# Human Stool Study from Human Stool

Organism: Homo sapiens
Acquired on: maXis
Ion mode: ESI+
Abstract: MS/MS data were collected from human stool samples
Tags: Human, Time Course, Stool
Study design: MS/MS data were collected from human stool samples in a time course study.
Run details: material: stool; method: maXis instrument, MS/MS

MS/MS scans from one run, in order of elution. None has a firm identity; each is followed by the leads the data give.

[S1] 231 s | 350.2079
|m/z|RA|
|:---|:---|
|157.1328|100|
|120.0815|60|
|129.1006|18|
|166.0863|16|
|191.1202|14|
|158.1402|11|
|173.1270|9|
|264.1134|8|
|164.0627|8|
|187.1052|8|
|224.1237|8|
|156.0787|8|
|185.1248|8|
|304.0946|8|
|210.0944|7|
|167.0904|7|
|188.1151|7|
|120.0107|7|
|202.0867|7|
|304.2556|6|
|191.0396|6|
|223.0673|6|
Tentative composition C18H28N3O4+. Confidence 0.58.
Peak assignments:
  120.0815 C8H10N+
  129.1006 C6H13N2O+
  157.1328 C8H17N2O+ loss of C10H11NO3
  166.0863 C9H12NO2+ loss of C9H16N2O2
  173.1270 C8H17N2O2+ loss of C10H11NO2
  191.1202 C11H15N2O+ loss of C7H13NO3
  202.0867 C12H12NO2+ loss of C6H16N2O2

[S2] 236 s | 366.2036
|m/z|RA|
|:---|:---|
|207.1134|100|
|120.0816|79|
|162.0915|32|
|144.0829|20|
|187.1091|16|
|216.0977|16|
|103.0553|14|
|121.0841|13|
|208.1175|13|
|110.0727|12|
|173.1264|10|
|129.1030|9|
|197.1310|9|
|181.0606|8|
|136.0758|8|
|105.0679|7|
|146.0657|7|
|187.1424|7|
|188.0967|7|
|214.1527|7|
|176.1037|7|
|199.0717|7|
[M+H]+ of C18H27N3O5; a weak lead is Ser-Phe-Leu, CC(C)CC(NC(=O)C(Cc1ccccc1)NC(=O)C(N)CO)C(=O)O or something close to it. Confidence 0.50.
Structure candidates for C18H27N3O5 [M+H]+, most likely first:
  0.06 Ser-Phe-Ile, CCC(C)C(NC(=O)C(Cc1ccccc1)NC(=O)C(N)CO)C(=O)O
  0.06 Ser-Phe-Leu, CC(C)CC(NC(=O)C(Cc1ccccc1)NC(=O)C(N)CO)C(=O)O
  0.88 none of these
Peak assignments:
  103.0553 C8H7+
  120.0816 C8H10N+
  129.1030 C6H13N2O+
  136.0758 C8H10NO+
  162.0915 C10H12NO+
  173.1264 C8H17N2O2+ loss of C10H11NO3
  176.1037 C6H14N3O3+ loss of C12H14O2
  181.0606 C8H9N2O3+ loss of C10H19NO2
  187.1091 C8H15N2O3+ loss of C10H13NO2
  187.1424 C9H19N2O2+ loss of C9H9NO3
  197.1310 C15H17+ loss of C3H11N3O5
  199.0717 C8H11N2O4+ loss of C10H17NO
  207.1134 C11H15N2O2+ loss of C7H13NO3
  214.1527 C10H20N3O2+ loss of C8H8O3
  216.0977 C8H14N3O4+ loss of C10H14O

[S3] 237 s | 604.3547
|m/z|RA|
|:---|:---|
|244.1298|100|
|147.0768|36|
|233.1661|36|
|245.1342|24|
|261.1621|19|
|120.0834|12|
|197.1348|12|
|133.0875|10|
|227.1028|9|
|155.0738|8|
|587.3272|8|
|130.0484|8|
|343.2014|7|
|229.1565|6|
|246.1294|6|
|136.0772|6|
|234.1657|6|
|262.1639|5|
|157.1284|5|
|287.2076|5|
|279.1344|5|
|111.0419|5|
Likely formula C26H50O14 ([M+NH4]+, ion C26H54NO14+). This scan alone may not settle the call. Confidence 0.85.
Peak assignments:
  133.0875 C6H13O3+
  197.1348 C15H17+
  229.1565 C16H21O+
  246.1294 C18H16N+
  261.1621 C20H21+
  587.3272 C26H51O14+ loss of NH3

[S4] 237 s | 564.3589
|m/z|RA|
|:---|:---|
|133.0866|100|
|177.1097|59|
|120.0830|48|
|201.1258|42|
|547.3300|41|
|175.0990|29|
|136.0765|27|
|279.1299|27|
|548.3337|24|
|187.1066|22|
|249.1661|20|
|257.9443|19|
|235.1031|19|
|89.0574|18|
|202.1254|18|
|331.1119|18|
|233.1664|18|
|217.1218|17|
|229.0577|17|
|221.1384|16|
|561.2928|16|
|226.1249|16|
Tentative composition C24H54NO13+. Confidence 0.60.
Peak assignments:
  133.0866 C6H13O3+
  201.1258 C14H17O+
  217.1218 C14H17O2+
  221.1384 C10H21O5+
  226.1249 C15H16NO+
  249.1661 C19H21+
  547.3300 C24H51O13+ loss of NH3
  548.3337 C23H50NO13+ loss of CH4

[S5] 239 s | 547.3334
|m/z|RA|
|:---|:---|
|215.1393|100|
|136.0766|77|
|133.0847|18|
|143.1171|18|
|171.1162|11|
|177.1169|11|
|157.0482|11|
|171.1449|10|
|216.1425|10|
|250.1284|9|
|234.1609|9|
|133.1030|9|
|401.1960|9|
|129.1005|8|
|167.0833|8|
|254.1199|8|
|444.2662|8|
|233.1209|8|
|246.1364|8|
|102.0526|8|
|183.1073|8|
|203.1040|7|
Tentative composition C24H51O13+. This scan alone may not settle the call. Some main peaks are unassigned, so the spectrum may be mixed.

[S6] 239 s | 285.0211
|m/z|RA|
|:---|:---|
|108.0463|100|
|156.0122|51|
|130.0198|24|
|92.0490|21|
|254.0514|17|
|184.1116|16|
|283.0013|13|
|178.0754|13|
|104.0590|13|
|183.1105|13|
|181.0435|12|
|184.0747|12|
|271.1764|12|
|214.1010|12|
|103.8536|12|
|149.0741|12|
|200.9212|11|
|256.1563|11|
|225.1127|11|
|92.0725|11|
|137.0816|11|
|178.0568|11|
The ion is C10H10ClN4O2S+.

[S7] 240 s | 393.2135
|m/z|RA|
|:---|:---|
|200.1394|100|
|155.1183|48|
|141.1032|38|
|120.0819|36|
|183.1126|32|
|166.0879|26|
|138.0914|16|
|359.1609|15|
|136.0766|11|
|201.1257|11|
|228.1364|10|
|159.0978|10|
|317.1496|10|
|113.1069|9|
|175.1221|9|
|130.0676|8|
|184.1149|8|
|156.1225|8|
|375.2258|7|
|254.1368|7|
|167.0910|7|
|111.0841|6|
Likely formula C19H28N4O5 ([M+H]+, ion C19H29N4O5+). Confidence 0.80.
Structure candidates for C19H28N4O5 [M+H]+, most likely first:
  0.09 Gln-Val-Phe, CC(C)C(NC(=O)C(N)CCC(N)=O)C(=O)NC(Cc1ccccc1)C(=O)O
  0.06 Asn-Leu-Phe, CC(C)CC(NC(=O)C(N)CC(N)=O)C(=O)NC(Cc1ccccc1)C(=O)O
  0.05 Asn-Ile-Phe, CCC(C)C(NC(=O)C(N)CC(N)=O)C(=O)NC(Cc1ccccc1)C(=O)O
  0.80 none of these
Peak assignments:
  113.1069 C6H13N2+
  120.0819 C8H10N+
  136.0766 C8H10NO+
  138.0914 C8H12NO+
  141.1032 C7H13N2O+
  155.1183 C8H15N2O+
  166.0879 C9H12NO2+
  175.1221 C11H15N2+
  183.1126 C9H15N2O2+
  200.1394 C9H18N3O2+ loss of C10H11NO3
  254.1368 C13H20NO4+ loss of C6H9N3O
  317.1496 C17H21N2O4+ loss of C2H8N2O

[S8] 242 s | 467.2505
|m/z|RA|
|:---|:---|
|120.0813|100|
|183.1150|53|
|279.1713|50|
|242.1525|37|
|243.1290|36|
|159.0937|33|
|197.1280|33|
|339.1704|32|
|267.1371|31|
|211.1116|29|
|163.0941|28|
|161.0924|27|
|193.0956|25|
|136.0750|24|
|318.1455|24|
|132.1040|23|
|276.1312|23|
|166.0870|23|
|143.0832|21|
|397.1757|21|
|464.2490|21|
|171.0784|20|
Likely formula C22H34N4O7 ([M+H]+, ion C22H35N4O7+). This scan alone may not settle the call. Confidence 0.78.
Peak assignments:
  120.0813 C8H10N+
  136.0750 C8H10NO+
  143.0832 C6H11N2O2+
  161.0924 C6H13N2O3+
  166.0870 C9H12NO2+
  193.0956 C10H13N2O2+
  197.1280 C10H17N2O2+
  211.1116 C15H15O+
  243.1290 C6H19N4O6+
  267.1371 C13H19N2O4+
  397.1757 C17H25N4O7+ loss of C5H10

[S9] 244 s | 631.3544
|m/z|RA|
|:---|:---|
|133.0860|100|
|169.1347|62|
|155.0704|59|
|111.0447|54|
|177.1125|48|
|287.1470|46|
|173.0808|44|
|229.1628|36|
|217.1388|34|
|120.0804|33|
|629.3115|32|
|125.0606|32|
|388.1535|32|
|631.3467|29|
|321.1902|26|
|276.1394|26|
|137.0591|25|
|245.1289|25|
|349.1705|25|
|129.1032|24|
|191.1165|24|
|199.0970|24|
No formula scored well. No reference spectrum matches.

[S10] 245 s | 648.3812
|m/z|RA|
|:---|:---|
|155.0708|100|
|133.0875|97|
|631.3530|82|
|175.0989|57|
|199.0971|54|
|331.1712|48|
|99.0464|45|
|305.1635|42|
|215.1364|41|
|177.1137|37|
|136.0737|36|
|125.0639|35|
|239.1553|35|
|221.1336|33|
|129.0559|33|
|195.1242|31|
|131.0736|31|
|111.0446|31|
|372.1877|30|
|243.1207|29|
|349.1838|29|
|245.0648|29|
Tentative composition C28H58NO15+. This scan alone may not settle the call. Confidence 0.75.
Peak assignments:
  111.0446 C6H7O2+
  129.0559 C6H9O3+
  133.0875 C6H13O3+
  155.0708 C8H11O3+
  177.1137 C8H17O4+
  195.1242 C8H19O5+
  199.0971 C10H15O4+
  221.1336 C17H17+
  243.1207 C12H19O5+
  245.0648 C10H13O7+
  331.1712 C23H23O2+
  372.1877 C14H30NO10+
  631.3530 C28H55O15+ loss of NH3

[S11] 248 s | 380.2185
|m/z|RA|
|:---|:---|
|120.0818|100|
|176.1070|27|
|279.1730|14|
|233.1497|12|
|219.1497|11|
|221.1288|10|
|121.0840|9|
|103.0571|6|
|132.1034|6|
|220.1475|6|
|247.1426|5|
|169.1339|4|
Likely formula C19H29N3O5 ([M+H]+, ion C19H30N3O5+). This scan alone may not settle the call. Confidence 0.71.
Structure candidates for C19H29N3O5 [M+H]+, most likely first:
  0.14 Thr-Phe-Ile, CCC(C)C(NC(=O)C(Cc1ccccc1)NC(=O)C(N)C(C)O)C(=O)O
  0.09 Phe-Thr-Ile, CCC(C)C(NC(=O)C(NC(=O)C(N)Cc1ccccc1)C(C)O)C(=O)O
  0.07 Phe-Ile-Thr, CCC(C)C(NC(=O)C(N)Cc1ccccc1)C(=O)NC(C(=O)O)C(C)O
  0.04 Thr-Phe-Leu, CC(C)CC(NC(=O)C(Cc1ccccc1)NC(=O)C(N)C(C)O)C(=O)O
  0.04 Phe-Thr-Leu, CC(C)CC(NC(=O)C(NC(=O)C(N)Cc1ccccc1)C(C)O)C(=O)O
  0.62 none of these
Peak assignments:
  120.0818 C8H10N+
  132.1034 C6H14NO2+
  169.1339 C9H17N2O+
  176.1070 C11H14NO+
  219.1497 C13H19N2O+ loss of C6H11NO4
  221.1288 C12H17N2O2+ loss of C7H13NO3
  233.1497 C10H21N2O4+ loss of C9H9NO
  247.1426 C14H19N2O2+ loss of C5H11NO3

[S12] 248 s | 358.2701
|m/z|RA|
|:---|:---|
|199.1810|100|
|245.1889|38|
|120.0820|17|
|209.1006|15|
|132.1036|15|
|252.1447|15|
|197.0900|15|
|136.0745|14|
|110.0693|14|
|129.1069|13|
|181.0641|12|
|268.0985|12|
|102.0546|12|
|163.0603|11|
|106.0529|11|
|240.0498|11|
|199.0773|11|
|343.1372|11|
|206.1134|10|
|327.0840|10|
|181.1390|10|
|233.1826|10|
Tentative composition C18H36N3O4+. This scan alone may not settle the call. Confidence 0.83.
Structure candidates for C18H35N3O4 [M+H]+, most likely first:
  0.16 Leu-leu-leu, CC(C)CC(N)C(=O)NC(CC(C)C)C(=O)NC(CC(C)C)C(=O)O
  0.08 Ile-Ile-Ile, CCC(C)C(N)C(=O)NC(C(=O)NC(C(=O)O)C(C)CC)C(C)CC
  0.05 Leu-Ile-Ile, CCC(C)C(NC(=O)C(NC(=O)C(N)CC(C)C)C(C)CC)C(=O)O
  0.03 Leu-Leu-Ile, CCC(C)C(NC(=O)C(CC(C)C)NC(=O)C(N)CC(C)C)C(=O)O
  0.68 none of these
Peak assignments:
  102.0546 C4H8NO2+
  120.0820 C8H10N+
  132.1036 C6H14NO2+
  136.0745 C8H10NO+
  181.0641 C13H9O+ loss of C5H27N3O3
  199.1810 C11H23N2O+ loss of C7H13NO3
  206.1134 C7H16N3O4+ loss of C11H20

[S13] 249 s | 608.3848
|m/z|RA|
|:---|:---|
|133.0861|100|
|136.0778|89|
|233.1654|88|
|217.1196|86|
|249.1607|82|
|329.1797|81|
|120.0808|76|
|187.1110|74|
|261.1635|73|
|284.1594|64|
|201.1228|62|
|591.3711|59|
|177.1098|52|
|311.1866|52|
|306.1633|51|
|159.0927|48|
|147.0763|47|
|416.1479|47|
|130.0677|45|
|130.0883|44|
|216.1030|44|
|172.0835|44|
The ion is C26H58NO14+. This scan alone may not settle the call. Some main peaks are unassigned, so the spectrum may be mixed.

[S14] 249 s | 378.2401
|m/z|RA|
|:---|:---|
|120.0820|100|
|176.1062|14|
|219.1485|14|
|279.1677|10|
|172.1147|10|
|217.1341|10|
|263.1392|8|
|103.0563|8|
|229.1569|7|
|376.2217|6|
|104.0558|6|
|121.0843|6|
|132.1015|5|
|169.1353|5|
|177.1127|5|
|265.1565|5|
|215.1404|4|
Likely formula C20H31N3O4 ([M+H]+, ion C20H32N3O4+). Confidence 0.77.
Structure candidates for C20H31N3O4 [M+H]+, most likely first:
  0.22 Phe-Val-Ile, CCC(C)C(NC(=O)C(NC(=O)C(N)Cc1ccccc1)C(C)C)C(=O)O
  0.08 Phe-Ile-Val, CCC(C)C(NC(=O)C(N)Cc1ccccc1)C(=O)NC(C(=O)O)C(C)C
  0.07 Phe-Val-Leu, CC(C)CC(NC(=O)C(NC(=O)C(N)Cc1ccccc1)C(C)C)C(=O)O
  0.05 Val-Phe-Ile, CCC(C)C(NC(=O)C(Cc1ccccc1)NC(=O)C(N)C(C)C)C(=O)O
  0.58 none of these
Peak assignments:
  120.0820 C8H10N+
  132.1015 C6H14NO2+
  169.1353 C9H17N2O+
  176.1062 C11H14NO+
  215.1404 C10H19N2O3+ loss of C10H13NO
  217.1341 C13H17N2O+ loss of C7H15NO3
  219.1485 C13H19N2O+ loss of C7H13NO3
  263.1392 C14H19N2O3+ loss of C6H13NO
  279.1677 C15H23N2O3+ loss of C5H9NO

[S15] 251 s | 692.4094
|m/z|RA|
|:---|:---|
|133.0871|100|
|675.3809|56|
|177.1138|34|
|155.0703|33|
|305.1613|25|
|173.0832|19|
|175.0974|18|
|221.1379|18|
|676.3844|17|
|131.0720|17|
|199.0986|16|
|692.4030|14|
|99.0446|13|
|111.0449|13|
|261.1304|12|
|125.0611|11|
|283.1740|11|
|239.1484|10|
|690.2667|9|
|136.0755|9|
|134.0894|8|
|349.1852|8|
Tentative composition C30H62NO16+. Confidence 0.52.
Peak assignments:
  99.0446 C5H7O2+
  111.0449 C6H7O2+
  125.0611 C7H9O2+
  131.0720 C6H11O3+
  133.0871 C6H13O3+
  155.0703 C8H11O3+
  175.0974 C8H15O4+
  177.1138 C8H17O4+
  221.1379 C10H21O5+
  239.1484 C10H23O6+
  283.1740 C12H27O7+
  305.1613 C14H25O7+
  349.1852 C16H29O8+
  675.3809 C30H59O16+ loss of NH3
  692.4030 precursor

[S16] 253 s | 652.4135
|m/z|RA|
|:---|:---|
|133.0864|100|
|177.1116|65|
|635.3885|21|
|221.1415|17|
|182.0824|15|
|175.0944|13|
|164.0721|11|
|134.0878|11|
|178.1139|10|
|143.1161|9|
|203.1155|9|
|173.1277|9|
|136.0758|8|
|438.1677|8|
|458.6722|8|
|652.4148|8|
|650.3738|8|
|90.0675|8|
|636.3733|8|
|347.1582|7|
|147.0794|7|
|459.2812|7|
Likely HO-PEG14-OH, OCCOCCOCCOCCOCCOCCOCCOCCOCCOCCOCCOCCOCCOCCO (C28H58O15, [M+NH4]+). Likely class: Organooxygen compounds. Confidence 0.85.
Structure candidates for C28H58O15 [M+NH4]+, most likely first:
  0.85 HO-PEG14-OH, OCCOCCOCCOCCOCCOCCOCCOCCOCCOCCOCCOCCOCCOCCO
  0.15 none of these
Peak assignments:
  133.0864 C6H13O3+
  147.0794 C10H11O+
  164.0721 C9H10NO2+
  177.1116 C8H17O4+
  182.0824 C9H12NO3+
  459.2812 C20H43O11+ loss of C8H19NO4
  635.3885 C28H59O15+ loss of NH3
  636.3733 C27H58NO15+ loss of CH4
  652.4148 precursor

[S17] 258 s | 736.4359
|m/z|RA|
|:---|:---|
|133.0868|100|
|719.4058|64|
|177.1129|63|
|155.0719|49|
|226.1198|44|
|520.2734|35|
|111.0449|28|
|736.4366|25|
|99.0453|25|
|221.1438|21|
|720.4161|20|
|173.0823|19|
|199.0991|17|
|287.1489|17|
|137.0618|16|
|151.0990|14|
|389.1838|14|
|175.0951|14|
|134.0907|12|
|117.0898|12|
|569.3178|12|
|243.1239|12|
Neutral losses: NH3 to 719.4058. Tentative formulas, best first: C36H67NO12P+ 0.37. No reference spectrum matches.

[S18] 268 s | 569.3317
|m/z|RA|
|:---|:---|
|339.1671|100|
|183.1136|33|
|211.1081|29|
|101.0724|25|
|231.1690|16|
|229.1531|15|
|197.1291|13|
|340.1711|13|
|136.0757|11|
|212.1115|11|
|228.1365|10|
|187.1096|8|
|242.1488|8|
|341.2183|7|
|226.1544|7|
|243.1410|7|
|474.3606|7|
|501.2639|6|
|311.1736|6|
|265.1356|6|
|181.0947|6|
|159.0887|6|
By mass alone: 101.0724 C4H9N2O+. No formula scored well. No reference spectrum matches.

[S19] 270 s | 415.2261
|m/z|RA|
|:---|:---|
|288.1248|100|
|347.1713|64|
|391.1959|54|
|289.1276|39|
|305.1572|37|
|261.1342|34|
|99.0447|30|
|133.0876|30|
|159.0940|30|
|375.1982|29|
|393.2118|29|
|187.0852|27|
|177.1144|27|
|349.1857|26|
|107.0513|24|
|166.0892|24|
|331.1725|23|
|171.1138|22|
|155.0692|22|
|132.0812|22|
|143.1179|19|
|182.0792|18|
No formula scored well. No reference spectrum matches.

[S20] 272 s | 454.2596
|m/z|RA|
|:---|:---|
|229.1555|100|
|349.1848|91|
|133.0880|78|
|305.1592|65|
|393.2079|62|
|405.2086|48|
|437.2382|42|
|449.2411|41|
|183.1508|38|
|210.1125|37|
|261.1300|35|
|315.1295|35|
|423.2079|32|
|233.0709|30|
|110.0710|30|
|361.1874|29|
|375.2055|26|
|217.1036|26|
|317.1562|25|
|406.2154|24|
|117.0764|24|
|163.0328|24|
Tentative composition C18H41NNaO10+. Another ion of the same compound would help confirm this. Confidence 0.51.
Peak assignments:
  261.1300 C10H22NaO6+ loss of C8H19NO4
  305.1592 C12H26NaO7+ loss of C6H15NO3
  315.1295 C11H23O10+ loss of C7H18NNa
  317.1562 C15H25O7+ loss of C3H16NNaO3
  393.2079 C16H34NaO9+ loss of C2H7NO
  437.2382 C18H38NaO10+ loss of NH3

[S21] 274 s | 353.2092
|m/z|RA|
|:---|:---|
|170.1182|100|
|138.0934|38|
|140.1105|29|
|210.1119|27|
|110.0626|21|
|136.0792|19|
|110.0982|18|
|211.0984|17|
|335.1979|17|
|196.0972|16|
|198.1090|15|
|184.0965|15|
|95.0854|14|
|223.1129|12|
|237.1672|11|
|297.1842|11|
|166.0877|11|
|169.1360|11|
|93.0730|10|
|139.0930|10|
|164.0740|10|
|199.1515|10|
Tentative composition C18H29N2O5+. This scan alone may not settle the call. Confidence 0.80.
Peak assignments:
  95.0854 C7H11+
  110.0982 C7H12N+
  166.0877 C9H12NO2+ loss of C9H17NO3
  170.1182 C9H16NO2+ loss of C9H13NO3
  184.0965 C9H14NO3+ loss of C9H15NO2
  196.0972 C10H14NO3+ loss of C8H15NO2
  210.1119 C11H16NO3+ loss of C7H13NO2
  211.0984 C11H15O4+ loss of C7H14N2O
  223.1129 C16H15O+ loss of C2H14N2O4
  237.1672 C11H25O5+ loss of C7H4N2
  297.1842 C15H25N2O4+ loss of C3H4O
  335.1979 C18H27N2O4+ loss of H2O

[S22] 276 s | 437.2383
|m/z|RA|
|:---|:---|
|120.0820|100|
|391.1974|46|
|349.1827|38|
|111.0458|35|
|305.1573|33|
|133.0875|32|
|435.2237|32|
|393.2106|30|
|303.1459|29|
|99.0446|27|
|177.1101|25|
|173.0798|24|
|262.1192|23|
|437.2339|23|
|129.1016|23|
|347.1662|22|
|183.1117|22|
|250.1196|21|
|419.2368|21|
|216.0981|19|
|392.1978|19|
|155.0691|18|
Neutral losses: C2H6O to 391.1974. By mass alone: 111.0458 C6H7O2+. No formula scored well. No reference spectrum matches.
